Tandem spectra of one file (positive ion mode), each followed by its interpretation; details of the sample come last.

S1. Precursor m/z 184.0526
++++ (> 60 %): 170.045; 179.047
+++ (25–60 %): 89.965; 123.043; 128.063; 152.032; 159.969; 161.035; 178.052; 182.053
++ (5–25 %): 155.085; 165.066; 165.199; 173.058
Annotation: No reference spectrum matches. No confident formula. tR 332 s.

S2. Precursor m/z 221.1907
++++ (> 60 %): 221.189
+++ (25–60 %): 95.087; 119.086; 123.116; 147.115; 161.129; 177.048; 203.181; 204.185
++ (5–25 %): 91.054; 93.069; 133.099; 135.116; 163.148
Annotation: The ion is C15H25O+. tR 344 s.

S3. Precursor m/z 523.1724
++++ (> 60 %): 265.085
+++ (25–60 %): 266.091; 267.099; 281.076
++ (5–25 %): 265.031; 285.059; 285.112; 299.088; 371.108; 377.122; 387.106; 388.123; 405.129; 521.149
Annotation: C30H28NaO7+; most likely C30H28O7 as [M+Na]+. No structure assigned. This scan alone may not settle the call. tR 330 s.
Assigned peaks: 265.031 C10H10NaO7+; 266.091 C15H15NaO3+•; 267.099 C15H16NaO3+; 285.112 C17H17O4+; 299.088 C15H16NaO5+; 371.108 C27H15O2+ loss of C3H13NaO5; 405.129 C22H22NaO6+ loss of C8H6O

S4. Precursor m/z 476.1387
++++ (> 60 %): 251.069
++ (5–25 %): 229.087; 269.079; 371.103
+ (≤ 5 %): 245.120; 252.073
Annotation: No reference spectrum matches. No confident formula. tR 341 s.

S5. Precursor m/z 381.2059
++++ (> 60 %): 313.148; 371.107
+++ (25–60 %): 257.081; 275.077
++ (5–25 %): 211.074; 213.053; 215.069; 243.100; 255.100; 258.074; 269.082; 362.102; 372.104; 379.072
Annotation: Tentative composition C24H29O4+. This scan alone may not settle the call. Some main peaks are unassigned, so the spectrum may be mixed. tR 334 s.

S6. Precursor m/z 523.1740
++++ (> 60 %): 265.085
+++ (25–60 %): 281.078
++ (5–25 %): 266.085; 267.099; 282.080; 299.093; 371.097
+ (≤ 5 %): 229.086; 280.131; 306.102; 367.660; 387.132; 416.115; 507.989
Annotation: Tentative composition C30H28NaO7+. This scan alone may not settle the call. tR 331 s.
Assigned peaks: 229.086 C14H13O3+; 267.099 C15H16NaO3+; 281.078 C15H14NaO4+; 299.093 C17H15O5+

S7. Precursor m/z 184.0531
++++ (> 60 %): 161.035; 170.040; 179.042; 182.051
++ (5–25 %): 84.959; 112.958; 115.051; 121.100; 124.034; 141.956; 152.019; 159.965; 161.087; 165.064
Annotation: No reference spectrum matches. No confident formula. tR 333 s.

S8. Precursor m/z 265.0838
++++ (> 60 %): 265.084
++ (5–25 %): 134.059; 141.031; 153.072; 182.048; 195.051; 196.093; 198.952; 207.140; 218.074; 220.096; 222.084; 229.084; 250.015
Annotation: The ion is C15H14NaO3+. Another ion of the same compound would help confirm this. tR 354 s.

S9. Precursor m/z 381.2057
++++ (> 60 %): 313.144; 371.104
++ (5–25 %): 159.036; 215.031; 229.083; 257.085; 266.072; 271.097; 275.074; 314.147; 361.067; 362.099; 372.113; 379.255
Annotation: Tentative composition C24H29O4+. This scan alone may not settle the call. Some main peaks are unassigned, so the spectrum may be mixed. tR 350 s.

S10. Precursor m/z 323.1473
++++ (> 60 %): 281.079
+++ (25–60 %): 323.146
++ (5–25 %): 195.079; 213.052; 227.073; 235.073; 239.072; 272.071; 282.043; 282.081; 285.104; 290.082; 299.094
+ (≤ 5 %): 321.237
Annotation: Tentative composition C15H24NaO6+. Another ion of the same compound would help confirm this. Some main peaks are unassigned, so the spectrum may be mixed. tR 338 s.

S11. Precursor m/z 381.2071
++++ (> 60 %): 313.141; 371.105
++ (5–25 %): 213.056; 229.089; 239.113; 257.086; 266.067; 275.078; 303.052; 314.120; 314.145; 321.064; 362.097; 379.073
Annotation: Tentative composition C24H29O4+. This scan alone may not settle the call. Some main peaks are unassigned, so the spectrum may be mixed. tR 347 s.

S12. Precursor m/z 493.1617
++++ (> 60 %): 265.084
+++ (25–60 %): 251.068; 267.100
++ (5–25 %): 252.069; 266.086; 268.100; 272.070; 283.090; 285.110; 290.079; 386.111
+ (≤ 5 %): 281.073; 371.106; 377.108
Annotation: C29H26NaO6+; most likely C29H26O6 as [M+Na]+. No structure assigned. tR 356 s.
Assigned peaks: 251.068 C14H12NaO3+; 285.110 C15H18NaO4+; 371.106 C27H15O2+ loss of C2H11NaO4

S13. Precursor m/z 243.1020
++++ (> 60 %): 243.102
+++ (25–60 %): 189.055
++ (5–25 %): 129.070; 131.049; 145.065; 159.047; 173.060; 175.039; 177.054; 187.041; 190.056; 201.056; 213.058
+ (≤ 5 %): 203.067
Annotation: The ion is C15H15O3+. This scan alone may not settle the call. tR 355 s.

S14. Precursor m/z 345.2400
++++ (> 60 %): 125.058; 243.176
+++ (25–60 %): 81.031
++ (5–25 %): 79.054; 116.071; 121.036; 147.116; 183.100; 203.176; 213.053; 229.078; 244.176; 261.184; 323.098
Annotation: Tentative composition C20H34NaO3+. This scan alone may not settle the call. tR 356 s.
Assigned peaks: 79.054 C6H7+; 81.031 C3H6NaO+; 125.058 C5H10NaO2+; 147.116 C11H15+ loss of C9H19NaO3; 183.100 C8H16NaO3+ loss of C12H18

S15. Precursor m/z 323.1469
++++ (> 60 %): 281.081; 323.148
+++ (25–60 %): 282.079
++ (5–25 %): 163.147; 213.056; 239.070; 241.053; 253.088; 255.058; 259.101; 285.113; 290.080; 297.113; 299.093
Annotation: Tentative composition C15H24NaO6+. Possibly formed in the source. Some main peaks are unassigned, so the spectrum may be mixed. tR 348 s.

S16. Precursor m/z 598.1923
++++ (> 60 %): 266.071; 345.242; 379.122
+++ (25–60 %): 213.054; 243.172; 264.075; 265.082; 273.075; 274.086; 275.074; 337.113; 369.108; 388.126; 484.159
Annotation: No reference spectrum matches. No confident formula. Precursor loses C12H20O10 to 274.086. tR 347 s.

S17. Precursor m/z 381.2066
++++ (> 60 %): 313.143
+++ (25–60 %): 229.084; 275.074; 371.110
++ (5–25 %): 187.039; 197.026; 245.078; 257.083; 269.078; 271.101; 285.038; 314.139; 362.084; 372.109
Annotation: Tentative composition C24H29O4+. This scan alone may not settle the call. Some main peaks are unassigned, so the spectrum may be mixed. tR 342 s.

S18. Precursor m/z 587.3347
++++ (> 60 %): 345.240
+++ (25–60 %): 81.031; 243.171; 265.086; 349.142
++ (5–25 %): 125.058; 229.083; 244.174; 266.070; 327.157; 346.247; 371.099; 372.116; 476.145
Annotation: C35H48NaO6+; most likely C35H48O6 as [M+Na]+. No structure assigned. tR 336 s.
Assigned peaks: 81.031 C3H6NaO+; 229.083 C12H14NaO3+; 243.171 C15H24NaO+; 265.086 C17H13O3+

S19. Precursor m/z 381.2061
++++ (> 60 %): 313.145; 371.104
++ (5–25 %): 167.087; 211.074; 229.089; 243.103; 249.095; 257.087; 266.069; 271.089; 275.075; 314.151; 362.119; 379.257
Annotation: Tentative composition C24H29O4+. This scan alone may not settle the call. Some main peaks are unassigned, so the spectrum may be mixed. tR 346 s.

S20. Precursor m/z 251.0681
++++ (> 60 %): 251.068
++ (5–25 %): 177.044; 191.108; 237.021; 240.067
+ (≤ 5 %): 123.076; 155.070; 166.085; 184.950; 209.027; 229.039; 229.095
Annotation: The ion is C14H12NaO3+. Another ion of the same compound would help confirm this. tR 351 s.

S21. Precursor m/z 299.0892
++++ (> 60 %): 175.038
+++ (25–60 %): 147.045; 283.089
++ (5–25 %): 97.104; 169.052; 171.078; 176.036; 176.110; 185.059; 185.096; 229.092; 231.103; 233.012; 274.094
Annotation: Tentative composition C15H16NaO5+. tR 349 s.
Assigned peaks: 147.045 C9H7O2+ loss of C6H9NaO3; 171.078 C10H12NaO+ loss of C5H4O4; 175.038 C10H7O3+ loss of C5H9NaO2; 185.059 C12H9O2+ loss of C3H7NaO3; 185.096 C13H13O+ loss of C2H3NaO4

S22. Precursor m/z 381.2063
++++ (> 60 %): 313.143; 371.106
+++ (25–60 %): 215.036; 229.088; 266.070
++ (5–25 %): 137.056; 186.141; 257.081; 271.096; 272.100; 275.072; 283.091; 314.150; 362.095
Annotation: Tentative composition C24H29O4+. tR 348 s.

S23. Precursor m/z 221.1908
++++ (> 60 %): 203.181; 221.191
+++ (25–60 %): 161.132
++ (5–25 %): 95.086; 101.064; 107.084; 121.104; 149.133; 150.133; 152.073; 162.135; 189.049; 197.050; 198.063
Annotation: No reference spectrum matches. No confident formula. Small ions: 161.132 C12H17+, 149.133 C11H17+, 95.086 C7H11+. tR 347 s.

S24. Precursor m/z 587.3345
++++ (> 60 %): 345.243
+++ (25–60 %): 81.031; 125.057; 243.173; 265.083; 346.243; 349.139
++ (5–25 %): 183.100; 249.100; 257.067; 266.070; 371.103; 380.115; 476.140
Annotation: C35H48NaO6+; most likely C35H48O6 as [M+Na]+. No structure assigned. tR 335 s.
Assigned peaks: 81.031 C3H6NaO+; 125.057 C5H10NaO2+; 183.100 C8H16NaO3+; 243.173 C15H24NaO+; 265.083 C15H14NaO3+; 345.243 C22H33O3+; 349.139 C20H22NaO4+

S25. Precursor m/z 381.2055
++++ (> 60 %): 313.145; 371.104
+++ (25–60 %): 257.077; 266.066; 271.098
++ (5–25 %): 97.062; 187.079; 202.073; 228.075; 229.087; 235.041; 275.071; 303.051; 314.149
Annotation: Tentative composition C24H29O4+. This scan alone may not settle the call. Some main peaks are unassigned, so the spectrum may be mixed. tR 343 s.

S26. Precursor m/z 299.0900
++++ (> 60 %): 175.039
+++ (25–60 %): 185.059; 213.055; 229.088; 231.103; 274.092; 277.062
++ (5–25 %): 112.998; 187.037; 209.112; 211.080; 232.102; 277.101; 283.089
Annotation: Tentative composition C15H16NaO5+. This scan alone may not settle the call. Some main peaks are unassigned, so the spectrum may be mixed. tR 346 s.

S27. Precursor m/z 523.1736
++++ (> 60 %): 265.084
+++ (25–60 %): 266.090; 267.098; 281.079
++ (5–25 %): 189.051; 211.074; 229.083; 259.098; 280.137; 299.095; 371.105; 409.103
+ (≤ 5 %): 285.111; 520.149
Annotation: C30H28NaO7+; most likely C30H28O7 as [M+Na]+. No structure assigned. This scan alone may not settle the call. tR 333 s.
Assigned peaks: 211.074 C12H12NaO2+; 229.083 C12H14NaO3+; 267.098 C15H16NaO3+; 281.079 C15H14NaO4+; 409.103 C24H18NaO5+ loss of C6H10O2

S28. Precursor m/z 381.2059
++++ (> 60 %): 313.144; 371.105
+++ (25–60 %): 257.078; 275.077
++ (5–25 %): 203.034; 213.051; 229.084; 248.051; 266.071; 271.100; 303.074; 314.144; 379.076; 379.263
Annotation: Tentative composition C24H29O4+. Some main peaks are unassigned, so the spectrum may be mixed. tR 345 s.

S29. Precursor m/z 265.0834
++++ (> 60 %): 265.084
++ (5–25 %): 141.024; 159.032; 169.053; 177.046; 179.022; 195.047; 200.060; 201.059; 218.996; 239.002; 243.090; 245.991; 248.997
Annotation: The ion is C15H14NaO3+. Another ion of the same compound would help confirm this. tR 356 s.

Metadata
Acquired on: maXis 4G
Study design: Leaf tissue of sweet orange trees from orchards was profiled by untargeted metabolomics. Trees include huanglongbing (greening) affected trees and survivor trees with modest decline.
Run type: blank
Method: maXis 4G LC-MS
Study: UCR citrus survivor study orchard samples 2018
